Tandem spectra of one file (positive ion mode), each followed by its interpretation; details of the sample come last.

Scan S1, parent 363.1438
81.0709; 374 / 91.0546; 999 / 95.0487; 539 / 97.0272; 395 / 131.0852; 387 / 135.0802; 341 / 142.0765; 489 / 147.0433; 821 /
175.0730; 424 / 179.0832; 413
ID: Ion C19H23O7+, likely [M+H]+ of C19H22O7; structure open. Confidence 0.77. Retention time: 5.1 min.
Peaks: 91.0546 = C7H7+ | 95.0487 = C6H7O+ | 131.0852 = C10H11+ | 135.0802 = C9H11O+ | 147.0433 = C9H7O2+

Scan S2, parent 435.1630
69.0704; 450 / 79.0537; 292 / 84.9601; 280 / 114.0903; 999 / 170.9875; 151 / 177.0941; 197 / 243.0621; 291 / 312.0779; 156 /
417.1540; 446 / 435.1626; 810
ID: Ion formula probably C20H28NaO9+. A better scan would help confirm this. Retention time: 5.1 min.

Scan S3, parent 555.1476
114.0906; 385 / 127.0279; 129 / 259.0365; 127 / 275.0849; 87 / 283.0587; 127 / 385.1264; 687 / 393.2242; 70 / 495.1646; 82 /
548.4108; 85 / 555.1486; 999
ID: Ion formula probably C26H28NaO12+. Confidence 0.83. Retention time: 5.1 min.
Peaks: 259.0365 = C15H8NaO3+ | 283.0587 = C16H11O5+ | 555.1486 = C26H28NaO12+ precursor

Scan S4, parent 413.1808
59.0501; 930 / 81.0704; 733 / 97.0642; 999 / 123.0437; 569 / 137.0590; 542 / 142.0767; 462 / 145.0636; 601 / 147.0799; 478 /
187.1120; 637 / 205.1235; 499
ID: [M+H]+ of C20H28O9; best candidate, uncertain: Austrobuxusin K, COC(C)C1(O)CC2(OC1=O)C1OC1C1(O)C3C(=O)OC(C3C(C)C)C(O)C21C. Confidence 0.50. Retention time: 5.1 min.
Peaks: 59.0501 = C3H7O+ | 81.0704 = C6H9+ | 97.0642 = C6H9O+ | 123.0437 = C7H7O2+ | 137.0590 = C8H9O2+ | 142.0767 = C11H10+• | 145.0636 = C10H9O+ | 147.0799 = C10H11O+ | 187.1120 = C13H15O+
Structure candidates for C20H28O9 [M+H]+, most likely first: Austrobuxusin K, COC(C)C1(O)CC2(OC1=O)C1OC1C1(O)C3C(=O)OC(C3C(C)C)C(O)C21C: 50% | COC1C(O)C2C(=C3C(O)C(O)C4(CC(C(C)O)C(=O)O4)C31C)C(=O)OC2(C)C: 5% | COC1C2OC(=O)C(C2(O)C(C)C)C2(O)C3OC3C3(CC(C(C)O)C(=O)O3)C12C (in silico): 3% | none of these: 42%

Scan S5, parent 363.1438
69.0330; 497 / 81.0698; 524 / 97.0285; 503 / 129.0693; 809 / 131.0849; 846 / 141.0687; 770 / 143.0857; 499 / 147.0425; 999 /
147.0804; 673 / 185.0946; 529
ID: Ion formula C19H23O7+; adduct and structure open. Confidence 0.99. Retention time: 5.1 min.
Peaks: 69.0330 = C4H5O+ | 81.0698 = C6H9+ | 97.0285 = C5H5O2+ | 129.0693 = C10H9+ | 131.0849 = C10H11+ | 141.0687 = C11H9+ | 143.0857 = C11H11+ | 147.0804 = C10H11O+

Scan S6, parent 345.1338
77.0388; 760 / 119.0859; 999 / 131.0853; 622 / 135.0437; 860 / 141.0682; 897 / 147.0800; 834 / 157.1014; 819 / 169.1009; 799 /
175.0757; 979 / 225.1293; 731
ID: Ion formula probably C19H21O6+. Confidence 0.84. Retention time: 5.1 min.
Peaks: 77.0388 = C6H5+ | 119.0859 = C9H11+ | 131.0853 = C10H11+ | 135.0437 = C8H7O2+ | 147.0800 = C10H11O+ | 157.1014 = C12H13+ | 169.1009 = C13H13+ | 175.0757 = C11H11O2+

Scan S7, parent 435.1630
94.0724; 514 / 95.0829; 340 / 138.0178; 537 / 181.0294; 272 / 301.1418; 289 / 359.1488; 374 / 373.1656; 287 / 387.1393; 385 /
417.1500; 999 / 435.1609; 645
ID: Ion formula probably C20H28NaO9+. Retention time: 5.1 min.

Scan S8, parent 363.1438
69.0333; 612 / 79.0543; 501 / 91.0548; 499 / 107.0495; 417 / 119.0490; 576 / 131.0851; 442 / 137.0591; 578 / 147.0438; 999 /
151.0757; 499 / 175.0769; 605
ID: Ion C19H23O7+, likely [M+H]+ of C19H22O7; structure open. Confidence 0.75. Retention time: 5.2 min.
Peaks: 69.0333 = C4H5O+ | 79.0543 = C6H7+ | 91.0548 = C7H7+ | 107.0495 = C7H7O+ | 119.0490 = C8H7O+ | 131.0851 = C10H11+ | 137.0591 = C8H9O2+ | 147.0438 = C9H7O2+ | 151.0757 = C9H11O2+

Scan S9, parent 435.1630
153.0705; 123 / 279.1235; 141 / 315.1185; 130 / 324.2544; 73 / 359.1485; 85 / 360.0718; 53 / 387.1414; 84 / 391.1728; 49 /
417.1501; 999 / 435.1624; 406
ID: Ion formula probably C20H28NaO9+. Confidence 0.71. Retention time: 5.2 min.
Peaks: 153.0705 = C12H9+ | 359.1485 = C20H23O6+ (H5NaO3 lost) | 387.1414 = C19H24NaO7+ (CH4O2 lost) | 391.1728 = C19H28NaO7+ (CO2 lost) | 417.1501 = C20H26NaO8+ (H2O lost) | 435.1624 = C20H28NaO9+ precursor

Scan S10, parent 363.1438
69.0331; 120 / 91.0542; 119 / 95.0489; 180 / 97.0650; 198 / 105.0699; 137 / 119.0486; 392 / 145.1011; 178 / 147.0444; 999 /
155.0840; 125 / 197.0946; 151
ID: Ion C19H23O7+, likely [M+H]+ of C19H22O7; structure open. Confidence 0.73. Retention time: 5.2 min.
Peaks: 69.0331 = C4H5O+ | 91.0542 = C7H7+ | 95.0489 = C6H7O+ | 97.0650 = C6H9O+ | 105.0699 = C8H9+ | 119.0486 = C8H7O+ | 145.1011 = C11H13+ | 147.0444 = C9H7O2+
Structure candidates for C19H22O7 [M+H]+, most likely first: COC1CC2C(OC(=O)C=Cc3ccc(O)cc3)CC3(O)COC(O1)C23: 42% | none of these: 58%

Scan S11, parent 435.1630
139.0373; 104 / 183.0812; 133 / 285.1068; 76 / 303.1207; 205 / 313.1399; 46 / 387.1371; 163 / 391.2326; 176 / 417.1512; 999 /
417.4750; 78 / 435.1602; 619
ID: Ion formula probably C20H28NaO9+. Confidence 0.77. Retention time: 5.2 min.
Peaks: 139.0373 = C5H8NaO3+ | 183.0812 = C13H11O+ | 303.1207 = C15H20NaO5+ | 313.1399 = C17H22NaO4+ | 417.1512 = C20H26NaO8+ (H2O lost) | 435.1602 = C20H28NaO9+ precursor

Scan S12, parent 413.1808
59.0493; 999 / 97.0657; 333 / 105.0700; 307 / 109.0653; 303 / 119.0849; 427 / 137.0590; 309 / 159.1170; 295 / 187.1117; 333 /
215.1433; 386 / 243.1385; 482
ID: [M+H]+ of C20H28O9; best candidate, uncertain: Austrobuxusin K, COC(C)C1(O)CC2(OC1=O)C1OC1C1(O)C3C(=O)OC(C3C(C)C)C(O)C21C. Confidence 0.50. Retention time: 5.2 min.
Peaks: 59.0493 = C3H7O+ | 105.0700 = C8H9+ | 109.0653 = C7H9O+ | 119.0849 = C9H11+ | 137.0590 = C8H9O2+ | 159.1170 = C12H15+ | 187.1117 = C13H15O+ | 215.1433 = C15H19O+ | 243.1385 = C16H19O2+
Structure candidates for C20H28O9 [M+H]+, most likely first: Austrobuxusin K, COC(C)C1(O)CC2(OC1=O)C1OC1C1(O)C3C(=O)OC(C3C(C)C)C(O)C21C: 50% | COC1C(O)C2C(=C3C(O)C(O)C4(CC(C(C)O)C(=O)O4)C31C)C(=O)OC2(C)C: 9% | CC1COC2CC34C5OC(=O)C3(OC3OC(O)C(O)C34C(C(C)(C)C)C5O)C12O: 7% | COC1C2OC(=O)C(C2C(C)(C)O)C2(O)C3OC3C3(CC(C(C)O)C(=O)O3)C12C: 4% | COC1C2OC(=O)C(C2(O)C(C)C)C2(O)C3OC3C3(CC(C(C)O)C(=O)O3)C12C (in silico): 3% | none of these: 27%

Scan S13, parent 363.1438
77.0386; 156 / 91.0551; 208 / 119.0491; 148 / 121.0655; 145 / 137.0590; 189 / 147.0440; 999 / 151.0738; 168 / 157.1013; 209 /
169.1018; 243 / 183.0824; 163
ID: Ion C19H23O7+, likely [M+H]+ of C19H22O7; structure open. Confidence 0.84. Retention time: 5.2 min.
Peaks: 77.0386 = C6H5+ | 119.0491 = C8H7O+ | 121.0655 = C8H9O+ | 137.0590 = C8H9O2+ | 147.0440 = C9H7O2+ | 157.1013 = C12H13+ | 169.1018 = C13H13+
Structure candidates for C19H22O7 [M+H]+, most likely first: COC1CC2C(OC(=O)C=Cc3ccc(O)cc3)CC3(O)COC(O1)C23: 20% | none of these: 80%

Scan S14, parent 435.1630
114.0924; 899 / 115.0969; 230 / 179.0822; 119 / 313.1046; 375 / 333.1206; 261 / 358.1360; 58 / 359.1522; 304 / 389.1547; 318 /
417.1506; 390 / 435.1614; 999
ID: Ion formula probably C20H28NaO9+. A better scan would help confirm this. Retention time: 5.2 min.

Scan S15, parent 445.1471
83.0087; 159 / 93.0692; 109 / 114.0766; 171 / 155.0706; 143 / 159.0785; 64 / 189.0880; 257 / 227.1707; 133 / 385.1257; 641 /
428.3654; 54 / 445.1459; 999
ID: Ion formula probably C21H26NaO9+. Confidence 0.87. Retention time: 5.3 min.
Peaks: 93.0692 = C7H9+ | 155.0706 = C8H11O3+ | 159.0785 = C9H12NaO+ | 189.0880 = C10H14NaO2+ | 385.1257 = C19H22NaO7+ (C2H4O2 lost) | 445.1459 = C21H26NaO9+ precursor

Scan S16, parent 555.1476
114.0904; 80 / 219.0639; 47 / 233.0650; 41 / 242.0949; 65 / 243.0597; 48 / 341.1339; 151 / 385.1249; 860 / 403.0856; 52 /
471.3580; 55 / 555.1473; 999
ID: Ion C26H28NaO12+, likely [M+Na]+ of C26H28O12; structure open. Confidence 0.89. Retention time: 5.3 min.
Peaks: 233.0650 = C9H13O7+ | 385.1249 = C19H22NaO7+ | 555.1473 = C26H28NaO12+ precursor
Structure candidates for C26H28O12 [M+Na]+, most likely first: C=C(C)C1C2OC(=O)C1C1(O)C3OC3C3(CC(C(C)OC(=O)c4cc(O)c(O)c(O)c4)C(=O)O3)C1(C)C2O: 11% | none of these: 89%

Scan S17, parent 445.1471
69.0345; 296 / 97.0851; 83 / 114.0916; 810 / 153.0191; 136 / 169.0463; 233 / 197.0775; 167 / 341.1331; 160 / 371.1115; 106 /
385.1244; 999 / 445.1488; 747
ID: Ion formula probably C21H26NaO9+. Confidence 0.66. Retention time: 5.3 min.
Peaks: 169.0463 = C6H10NaO4+ | 197.0775 = C8H14NaO4+ | 371.1115 = C20H19O7+ (CH7NaO2 lost) | 385.1244 = C19H22NaO7+ (C2H4O2 lost) | 445.1488 = C21H26NaO9+ precursor

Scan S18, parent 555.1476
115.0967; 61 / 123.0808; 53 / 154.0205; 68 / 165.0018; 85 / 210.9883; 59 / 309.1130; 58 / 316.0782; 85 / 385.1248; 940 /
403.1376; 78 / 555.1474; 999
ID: Ion C26H28NaO12+, likely [M+Na]+ of C26H28O12; structure open. Confidence 0.87. Retention time: 5.3 min.
Peaks: 123.0808 = C8H11O+ | 309.1130 = C19H17O4+ | 385.1248 = C19H22NaO7+ | 403.1376 = C21H23O8+ | 555.1474 = C26H28NaO12+ precursor
Structure candidates for C26H28O12 [M+Na]+, most likely first: C=C(C)C1C2OC(=O)C1C1(O)C3OC3C3(CC(C(C)OC(=O)c4cc(O)c(O)c(O)c4)C(=O)O3)C1(C)C2O: 11% | none of these: 89%

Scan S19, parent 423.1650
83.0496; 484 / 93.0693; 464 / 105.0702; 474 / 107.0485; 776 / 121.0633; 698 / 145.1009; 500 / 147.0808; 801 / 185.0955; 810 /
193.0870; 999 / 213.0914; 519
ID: Ion C21H27O9+, likely [M+H]+ of C21H26O9; structure open. Confidence 0.78. Retention time: 5.3 min.
Peaks: 83.0496 = C5H7O+ | 93.0693 = C7H9+ | 105.0702 = C8H9+ | 107.0485 = C7H7O+ | 145.1009 = C11H13+ | 147.0808 = C10H11O+ | 185.0955 = C13H13O+ | 213.0914 = C14H13O2+
Structure candidates for C21H26O9 [M+H]+, most likely first: CC(=O)OCC12C(C=C(C)C(=O)C1OC(C)=O)OC1C(OC(C)=O)CC2(C)C12CO2: 20% | CC(=O)OCC12CC(=O)C(C)=CC1OC1C(OC(C)=O)C(OC(C)=O)C2(C)C12CO2: 3% | none of these: 77%

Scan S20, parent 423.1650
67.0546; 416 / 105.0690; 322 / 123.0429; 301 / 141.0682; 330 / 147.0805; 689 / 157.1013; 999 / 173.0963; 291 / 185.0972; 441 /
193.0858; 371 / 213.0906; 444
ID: Ion C21H27O9+, likely [M+H]+ of C21H26O9; structure open. Confidence 0.71. Retention time: 5.3 min.
Peaks: 67.0546 = C5H7+ | 105.0690 = C8H9+ | 147.0805 = C10H11O+ | 157.1013 = C12H13+ | 173.0963 = C12H13O+ | 193.0858 = C11H13O3+ | 213.0906 = C14H13O2+

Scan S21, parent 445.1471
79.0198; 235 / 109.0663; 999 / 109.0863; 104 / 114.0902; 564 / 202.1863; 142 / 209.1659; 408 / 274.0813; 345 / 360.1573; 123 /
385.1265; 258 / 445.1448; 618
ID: Ion formula probably C21H26NaO9+. A better scan would help confirm this. Retention time: 5.4 min.

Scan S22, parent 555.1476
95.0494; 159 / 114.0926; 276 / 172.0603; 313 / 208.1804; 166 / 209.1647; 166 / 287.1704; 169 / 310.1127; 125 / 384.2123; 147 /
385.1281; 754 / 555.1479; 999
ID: Ion formula probably C26H28NaO12+. A better scan would help confirm this. Retention time: 5.4 min.

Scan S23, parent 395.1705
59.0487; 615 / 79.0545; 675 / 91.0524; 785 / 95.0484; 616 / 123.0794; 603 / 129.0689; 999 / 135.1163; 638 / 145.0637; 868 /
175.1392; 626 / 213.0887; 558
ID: Ion C20H27O8+, likely [M+H]+ of C20H26O8; structure open. Retention time: 5.4 min.

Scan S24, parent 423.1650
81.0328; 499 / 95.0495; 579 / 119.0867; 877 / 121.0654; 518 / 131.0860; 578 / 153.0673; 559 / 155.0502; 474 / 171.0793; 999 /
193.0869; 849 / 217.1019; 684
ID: Ion formula C21H27O9+; adduct and structure open. A better scan would help confirm this. Retention time: 5.4 min.

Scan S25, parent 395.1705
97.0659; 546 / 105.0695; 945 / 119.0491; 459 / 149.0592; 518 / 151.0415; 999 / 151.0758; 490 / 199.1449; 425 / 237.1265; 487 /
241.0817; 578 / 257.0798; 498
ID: Ion C20H27O8+, likely [M+H]+ of C20H26O8; structure open. A better scan would help confirm this. Confidence 0.73. Retention time: 5.4 min.
Peaks: 105.0695 = C8H9+ | 119.0491 = C8H7O+ | 149.0592 = C9H9O2+ | 151.0758 = C9H11O2+ | 237.1265 = C17H17O+

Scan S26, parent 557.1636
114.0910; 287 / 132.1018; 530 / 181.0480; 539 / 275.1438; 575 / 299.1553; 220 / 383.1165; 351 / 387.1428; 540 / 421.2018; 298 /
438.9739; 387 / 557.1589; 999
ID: Fragments with one fitting formula: 132.1018 C6H14NO2+, 114.0910 C6H12NO+. Retention time: 5.4 min.

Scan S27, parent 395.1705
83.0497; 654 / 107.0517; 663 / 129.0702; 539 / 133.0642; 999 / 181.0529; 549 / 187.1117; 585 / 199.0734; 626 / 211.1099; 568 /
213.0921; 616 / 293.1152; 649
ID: Ion formula probably C20H27O8+. A better scan would help confirm this. Retention time: 5.4 min.

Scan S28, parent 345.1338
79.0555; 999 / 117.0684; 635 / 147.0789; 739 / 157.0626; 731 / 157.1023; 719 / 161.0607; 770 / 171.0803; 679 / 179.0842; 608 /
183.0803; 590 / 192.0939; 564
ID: Ion formula probably C19H21O6+. Retention time: 5.4 min.

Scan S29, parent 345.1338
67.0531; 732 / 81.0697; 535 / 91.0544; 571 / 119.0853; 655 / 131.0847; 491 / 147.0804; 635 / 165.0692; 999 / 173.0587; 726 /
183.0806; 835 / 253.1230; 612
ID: Ion formula probably C19H21O6+. Confidence 0.84. Retention time: 5.5 min.
Peaks: 81.0697 = C6H9+ | 91.0544 = C7H7+ | 119.0853 = C9H11+ | 131.0847 = C10H11+ | 147.0804 = C10H11O+ | 165.0692 = C13H9+ | 173.0587 = C11H9O2+ | 183.0806 = C13H11O+ | 253.1230 = C17H17O2+ (C2H4O4 lost)

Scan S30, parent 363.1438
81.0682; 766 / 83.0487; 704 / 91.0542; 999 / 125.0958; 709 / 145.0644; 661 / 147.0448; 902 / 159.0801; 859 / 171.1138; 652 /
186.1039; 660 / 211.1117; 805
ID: Ion C19H23O7+, likely [M+H]+ of C19H22O7; structure open. Confidence 0.81. Retention time: 5.5 min.
Peaks: 83.0487 = C5H7O+ | 91.0542 = C7H7+ | 125.0958 = C8H13O+ | 145.0644 = C10H9O+ | 147.0448 = C9H7O2+ | 159.0801 = C11H11O+ | 186.1039 = C13H14O+• | 211.1117 = C15H15O+

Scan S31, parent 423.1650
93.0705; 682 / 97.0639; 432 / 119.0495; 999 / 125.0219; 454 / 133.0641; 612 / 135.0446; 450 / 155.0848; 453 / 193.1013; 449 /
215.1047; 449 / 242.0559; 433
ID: Ion formula probably C21H27O9+. Confidence 0.84. Retention time: 5.5 min.
Peaks: 93.0705 = C7H9+ | 97.0639 = C6H9O+ | 119.0495 = C8H7O+ | 133.0641 = C9H9O+ | 135.0446 = C8H7O2+ | 155.0848 = C12H11+ | 193.1013 = C15H13+
Structure candidates for C21H26O9 [M+H]+, most likely first: CC(=O)OCC12C(C=C(C)C(=O)C1OC(C)=O)OC1C(OC(C)=O)CC2(C)C12CO2: 13% | C=C1C(=O)OC2C1CCC(C)=C1C(=O)C=C(COC3OC(CO)C(O)C(O)C3O)C12: 3% | none of these: 84%

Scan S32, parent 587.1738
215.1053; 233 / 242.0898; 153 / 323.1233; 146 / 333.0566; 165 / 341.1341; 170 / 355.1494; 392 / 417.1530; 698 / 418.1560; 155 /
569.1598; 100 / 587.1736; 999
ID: Ion formula probably C27H32NaO13+. Retention time: 5.5 min.

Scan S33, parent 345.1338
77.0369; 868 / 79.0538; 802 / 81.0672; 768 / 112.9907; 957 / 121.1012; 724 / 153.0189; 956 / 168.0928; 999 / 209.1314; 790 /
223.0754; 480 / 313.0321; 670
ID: Ion formula probably C19H21O6+. Confidence 0.73. Retention time: 5.5 min.
Peaks: 79.0538 = C6H7+ | 121.1012 = C9H13+ | 153.0189 = C7H5O4+ | 168.0928 = C13H12+• | 209.1314 = C16H17+ | 223.0754 = C15H11O2+

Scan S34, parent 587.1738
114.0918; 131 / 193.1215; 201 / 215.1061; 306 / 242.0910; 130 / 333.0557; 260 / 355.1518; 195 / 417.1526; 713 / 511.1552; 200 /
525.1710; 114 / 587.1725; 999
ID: Ion formula probably C27H32NaO13+. Confidence 0.87. Retention time: 5.5 min.
Peaks: 193.1215 = C12H17O2+ | 215.1061 = C14H15O2+ | 242.0910 = C13H15NaO3+• | 355.1518 = C19H24NaO5+ | 511.1552 = C25H28NaO10+ (C2H4O3 lost) | 525.1710 = C26H30NaO10+ (CH2O3 lost) | 587.1725 = C27H32NaO13+ precursor

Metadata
Species: Austrobuxus carunculatus
Preparation in this study: Fruit extracted with ethyl acetate; Agilent 6540 Q-TOF LC-MS/MS, DDA, positive ionisation.
Sample: extract: ethyl acetate; material: fruit; method: Agilent 6540 Q-TOF, DDA, positive mode
Study: Austrobuxus carunculatus submission
